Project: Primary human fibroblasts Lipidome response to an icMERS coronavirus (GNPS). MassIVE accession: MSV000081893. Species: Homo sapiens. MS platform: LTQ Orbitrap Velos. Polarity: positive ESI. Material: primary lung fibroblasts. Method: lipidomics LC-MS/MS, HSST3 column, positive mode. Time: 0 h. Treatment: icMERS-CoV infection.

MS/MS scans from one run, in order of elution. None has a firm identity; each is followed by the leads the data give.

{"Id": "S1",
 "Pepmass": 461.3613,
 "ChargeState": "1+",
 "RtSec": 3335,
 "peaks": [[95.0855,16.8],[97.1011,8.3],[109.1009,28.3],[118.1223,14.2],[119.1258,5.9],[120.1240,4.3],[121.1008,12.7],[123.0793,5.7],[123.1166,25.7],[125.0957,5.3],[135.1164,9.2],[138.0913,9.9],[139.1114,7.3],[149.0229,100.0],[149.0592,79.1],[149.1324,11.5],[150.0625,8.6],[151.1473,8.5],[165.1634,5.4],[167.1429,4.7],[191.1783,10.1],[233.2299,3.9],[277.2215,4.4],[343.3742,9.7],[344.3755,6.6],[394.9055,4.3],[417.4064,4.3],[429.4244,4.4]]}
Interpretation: Best ion formula, uncertain: C29H49O4+. Estimated probability 0.59.
Assigned peaks: 95.0855 C7H11+; 97.1011 C7H13+; 109.1009 C8H13+; 121.1008 C9H13+; 123.0793 C8H11O+; 123.1166 C9H15+; 125.0957 C8H13O+; 135.1164 C10H15+; 139.1114 C9H15O+; 149.0229 C8H5O3+; 149.0592 C9H9O2+; 149.1324 C11H17+; 151.1473 C11H19+; 165.1634 C12H21+; 167.1429 C11H19O+; 191.1783 C14H23+

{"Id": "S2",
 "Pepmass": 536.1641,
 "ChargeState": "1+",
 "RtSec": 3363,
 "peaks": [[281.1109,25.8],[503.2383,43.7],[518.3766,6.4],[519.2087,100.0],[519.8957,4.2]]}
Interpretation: Likely siloxane background ion. A better scan would help confirm this. Estimated probability 0.93.

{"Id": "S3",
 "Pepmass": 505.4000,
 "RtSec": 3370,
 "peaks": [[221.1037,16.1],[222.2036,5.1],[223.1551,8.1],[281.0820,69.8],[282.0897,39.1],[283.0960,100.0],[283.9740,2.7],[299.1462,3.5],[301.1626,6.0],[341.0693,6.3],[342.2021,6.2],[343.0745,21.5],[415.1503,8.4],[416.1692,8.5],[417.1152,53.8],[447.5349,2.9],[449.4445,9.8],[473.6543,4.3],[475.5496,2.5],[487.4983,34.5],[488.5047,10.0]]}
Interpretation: Likely siloxane background ion. A better scan would help confirm this. Estimated probability 0.93.

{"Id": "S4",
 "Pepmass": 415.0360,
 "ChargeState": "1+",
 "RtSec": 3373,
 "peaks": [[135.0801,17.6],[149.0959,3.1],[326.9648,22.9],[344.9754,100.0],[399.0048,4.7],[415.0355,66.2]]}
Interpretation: Likely inorganic or metal-containing ion. A better scan would help confirm this. Estimated probability 0.77.

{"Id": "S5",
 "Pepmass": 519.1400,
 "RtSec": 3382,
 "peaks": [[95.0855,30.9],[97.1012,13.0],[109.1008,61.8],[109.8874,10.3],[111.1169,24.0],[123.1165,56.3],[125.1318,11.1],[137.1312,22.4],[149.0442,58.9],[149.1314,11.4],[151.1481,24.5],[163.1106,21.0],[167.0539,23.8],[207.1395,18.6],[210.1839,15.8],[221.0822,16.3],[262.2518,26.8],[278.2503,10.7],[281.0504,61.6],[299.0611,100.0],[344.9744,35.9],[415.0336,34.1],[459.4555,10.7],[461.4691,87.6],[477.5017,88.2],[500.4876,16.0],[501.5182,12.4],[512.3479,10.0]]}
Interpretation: Fragments with one fitting formula: 151.1481 C11H19+, 125.1318 C9H17+, 123.1165 C9H15+, 111.1169 C8H15+, 109.1008 C8H13+, 97.1012 C7H13+, 95.0855 C7H11+.

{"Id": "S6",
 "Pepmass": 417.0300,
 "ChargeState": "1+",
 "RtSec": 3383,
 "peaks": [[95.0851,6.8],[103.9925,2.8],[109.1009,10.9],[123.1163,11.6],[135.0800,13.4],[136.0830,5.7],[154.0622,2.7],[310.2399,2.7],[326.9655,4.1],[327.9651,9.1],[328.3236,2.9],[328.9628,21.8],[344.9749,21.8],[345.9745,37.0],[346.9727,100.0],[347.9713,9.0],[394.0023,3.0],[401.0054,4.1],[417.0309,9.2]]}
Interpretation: Likely inorganic or metal-containing ion. Estimated probability 0.80.

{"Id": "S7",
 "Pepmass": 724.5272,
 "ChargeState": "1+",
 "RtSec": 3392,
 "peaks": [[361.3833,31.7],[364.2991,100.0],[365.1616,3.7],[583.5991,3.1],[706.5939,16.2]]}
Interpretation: C41H75NO7P+; most likely C41H76NO8P as [M+H-H2O]+. No structure assigned. Estimated probability 0.74.
Assigned peaks: 361.3833 C26H49+

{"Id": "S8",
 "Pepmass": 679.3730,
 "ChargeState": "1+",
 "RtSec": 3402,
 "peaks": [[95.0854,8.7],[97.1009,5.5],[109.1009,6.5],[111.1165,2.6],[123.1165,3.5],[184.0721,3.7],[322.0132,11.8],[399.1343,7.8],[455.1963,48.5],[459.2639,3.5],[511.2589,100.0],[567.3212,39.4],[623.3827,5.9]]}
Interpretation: Fragments with one fitting formula: 109.1009 C8H13+, 97.1009 C7H13+, 95.0854 C7H11+.

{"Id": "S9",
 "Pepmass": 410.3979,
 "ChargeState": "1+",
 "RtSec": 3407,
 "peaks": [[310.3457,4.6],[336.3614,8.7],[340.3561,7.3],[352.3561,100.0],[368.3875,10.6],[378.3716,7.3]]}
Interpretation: Best ion formula, uncertain: C26H52NO2+. Estimated probability 0.90.
Assigned peaks: 310.3457 C21H44N+; 336.3614 C23H46N+ (loss of C3H6O2); 340.3561 C22H46NO+ (loss of C4H6O); 352.3561 C23H46NO+ (loss of C3H6O); 368.3875 C24H50NO+ (loss of C2H2O); 378.3716 C25H48NO+ (loss of CH4O)

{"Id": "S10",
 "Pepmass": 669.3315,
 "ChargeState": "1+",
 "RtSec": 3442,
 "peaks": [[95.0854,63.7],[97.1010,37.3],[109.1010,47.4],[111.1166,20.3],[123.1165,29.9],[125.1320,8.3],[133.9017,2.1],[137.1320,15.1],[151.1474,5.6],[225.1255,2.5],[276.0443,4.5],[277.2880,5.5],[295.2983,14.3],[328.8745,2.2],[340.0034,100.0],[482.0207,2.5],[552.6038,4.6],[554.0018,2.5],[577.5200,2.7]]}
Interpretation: Fragments with one fitting formula: 137.1320 C10H17+, 125.1320 C9H17+, 123.1165 C9H15+, 111.1166 C8H15+, 109.1010 C8H13+, 97.1010 C7H13+, 95.0854 C7H11+.

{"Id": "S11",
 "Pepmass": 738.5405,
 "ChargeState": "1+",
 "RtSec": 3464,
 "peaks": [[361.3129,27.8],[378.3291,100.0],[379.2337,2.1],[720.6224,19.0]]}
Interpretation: The ion is C42H77NO7P+. Class: Glycerophospholipids. A better scan would help confirm this. Estimated probability 0.98.

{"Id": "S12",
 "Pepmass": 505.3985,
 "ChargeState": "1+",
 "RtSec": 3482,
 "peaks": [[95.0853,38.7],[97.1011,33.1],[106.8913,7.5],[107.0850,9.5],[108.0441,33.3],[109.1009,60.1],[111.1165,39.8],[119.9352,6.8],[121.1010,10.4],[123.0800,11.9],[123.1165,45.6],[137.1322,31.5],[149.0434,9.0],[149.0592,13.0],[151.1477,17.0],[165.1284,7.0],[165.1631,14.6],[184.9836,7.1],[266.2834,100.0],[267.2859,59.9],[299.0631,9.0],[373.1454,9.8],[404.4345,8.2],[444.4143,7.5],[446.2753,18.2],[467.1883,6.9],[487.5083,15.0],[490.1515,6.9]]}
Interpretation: Fragments with one fitting formula: 165.1284 C11H17O+, 151.1477 C11H19+, 137.1322 C10H17+, 123.1165 C9H15+, 121.1010 C9H13+, 111.1165 C8H15+, 109.1009 C8H13+, 97.1011 C7H13+, 95.0853 C7H11+.

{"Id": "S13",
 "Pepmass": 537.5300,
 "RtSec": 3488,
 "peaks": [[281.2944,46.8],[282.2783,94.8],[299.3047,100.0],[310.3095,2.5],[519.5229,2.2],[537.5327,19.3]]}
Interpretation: [M+H]+ of C34H68N2O2; a weak lead is N-[2-(hexadecanoylamino)ethyl]hexadecanamide, CCCCCCCCCCCCCCCC(=O)NCCNC(=O)CCCCCCCCCCCCCCC or something close to it. Class: Fatty Acyls. Estimated probability 0.51.
Assigned peaks: 281.2944 C18H37N2+; 282.2783 C18H36NO+; 299.3047 C18H39N2O+; 537.5327 C34H69N2O2+ precursor
Chance of each structure for C34H68N2O2 [M+H]+: N-[2-(hexadecanoylamino)ethyl]hexadecanamide, CCCCCCCCCCCCCCCC(=O)NCCNC(=O)CCCCCCCCCCCCCCC (0.42); 2-hexyl-N-[2-(2-hexyldecanoylamino)ethyl]decanamide, CCCCCCCCC(CCCCCC)C(=O)NCCNC(=O)C(CCCCCC)CCCCCCCC (0.04); something else (0.54)

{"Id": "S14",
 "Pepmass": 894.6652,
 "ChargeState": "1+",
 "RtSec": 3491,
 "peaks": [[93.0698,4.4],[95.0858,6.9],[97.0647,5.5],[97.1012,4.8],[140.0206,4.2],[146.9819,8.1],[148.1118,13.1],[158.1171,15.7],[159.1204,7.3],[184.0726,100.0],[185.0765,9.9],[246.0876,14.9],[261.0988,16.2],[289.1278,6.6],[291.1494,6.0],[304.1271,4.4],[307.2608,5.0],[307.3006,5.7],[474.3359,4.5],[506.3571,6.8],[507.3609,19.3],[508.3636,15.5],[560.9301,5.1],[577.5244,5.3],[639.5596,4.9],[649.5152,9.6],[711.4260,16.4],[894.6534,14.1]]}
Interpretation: Fragments with one fitting formula: 148.1118 C10H14N+, 95.0858 C7H11+.

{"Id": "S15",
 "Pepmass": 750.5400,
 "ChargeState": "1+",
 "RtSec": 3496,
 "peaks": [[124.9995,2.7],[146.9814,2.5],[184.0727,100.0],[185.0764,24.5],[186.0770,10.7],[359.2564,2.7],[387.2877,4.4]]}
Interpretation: Best ion formula, uncertain: C43H77NO7P+. Estimated probability 0.82.
Assigned peaks: 184.0727 C5H15NO4P+; 387.2877 C25H39O3+

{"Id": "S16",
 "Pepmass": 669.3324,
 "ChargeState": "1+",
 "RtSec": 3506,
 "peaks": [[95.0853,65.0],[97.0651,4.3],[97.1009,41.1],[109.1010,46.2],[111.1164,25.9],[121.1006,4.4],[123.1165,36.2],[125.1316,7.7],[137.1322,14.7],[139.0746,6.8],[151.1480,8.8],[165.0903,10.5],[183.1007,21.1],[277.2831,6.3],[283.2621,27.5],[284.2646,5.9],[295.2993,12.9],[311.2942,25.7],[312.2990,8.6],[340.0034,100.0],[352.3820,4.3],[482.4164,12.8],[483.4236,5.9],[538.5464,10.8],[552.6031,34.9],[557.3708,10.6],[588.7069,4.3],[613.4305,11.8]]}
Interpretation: Fragments with one fitting formula: 151.1480 C11H19+, 137.1322 C10H17+, 125.1316 C9H17+, 123.1165 C9H15+, 111.1164 C8H15+, 109.1010 C8H13+, 97.1009 C7H13+, 95.0853 C7H11+.

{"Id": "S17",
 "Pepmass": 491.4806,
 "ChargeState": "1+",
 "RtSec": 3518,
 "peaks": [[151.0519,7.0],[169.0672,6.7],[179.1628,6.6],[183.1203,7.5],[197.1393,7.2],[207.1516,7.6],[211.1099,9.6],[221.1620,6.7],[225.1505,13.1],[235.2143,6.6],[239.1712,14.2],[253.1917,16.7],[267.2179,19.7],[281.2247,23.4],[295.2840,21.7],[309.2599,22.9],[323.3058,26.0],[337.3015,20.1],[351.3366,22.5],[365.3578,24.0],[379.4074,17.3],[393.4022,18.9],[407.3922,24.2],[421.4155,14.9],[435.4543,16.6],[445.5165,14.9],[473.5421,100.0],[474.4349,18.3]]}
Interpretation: Best ion formula, uncertain: C33H63O2+. A better scan would help confirm this. Much of the strong signal is not assigned to this ion.

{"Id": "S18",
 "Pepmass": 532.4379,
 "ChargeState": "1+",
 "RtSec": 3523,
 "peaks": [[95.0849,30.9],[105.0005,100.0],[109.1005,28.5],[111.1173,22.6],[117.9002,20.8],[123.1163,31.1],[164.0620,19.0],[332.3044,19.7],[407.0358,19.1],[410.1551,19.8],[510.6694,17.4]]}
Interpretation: Fragments with one fitting formula: 123.1163 C9H15+, 111.1173 C8H15+. Formula candidates: C30H62NO4S+ 0.21.

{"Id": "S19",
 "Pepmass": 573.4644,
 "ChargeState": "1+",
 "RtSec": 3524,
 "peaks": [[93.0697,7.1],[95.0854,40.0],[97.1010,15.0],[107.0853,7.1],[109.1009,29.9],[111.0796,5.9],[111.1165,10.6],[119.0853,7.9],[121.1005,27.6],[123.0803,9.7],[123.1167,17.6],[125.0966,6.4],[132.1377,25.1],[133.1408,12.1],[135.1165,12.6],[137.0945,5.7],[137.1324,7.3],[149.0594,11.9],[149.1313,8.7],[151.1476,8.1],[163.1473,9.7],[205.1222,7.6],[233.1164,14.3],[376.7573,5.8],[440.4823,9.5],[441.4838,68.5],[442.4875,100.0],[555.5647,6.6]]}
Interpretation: Fragments with one fitting formula: 151.1476 C11H19+, 137.1324 C10H17+, 135.1165 C10H15+, 132.1377 C7H18NO+, 125.0966 C8H13O+, 123.1167 C9H15+, 119.0853 C9H11+, 111.1165 C8H15+, 109.1009 C8H13+, 107.0853 C8H11+, 97.1010 C7H13+, 95.0854 C7H11+, 93.0697 C7H9+.
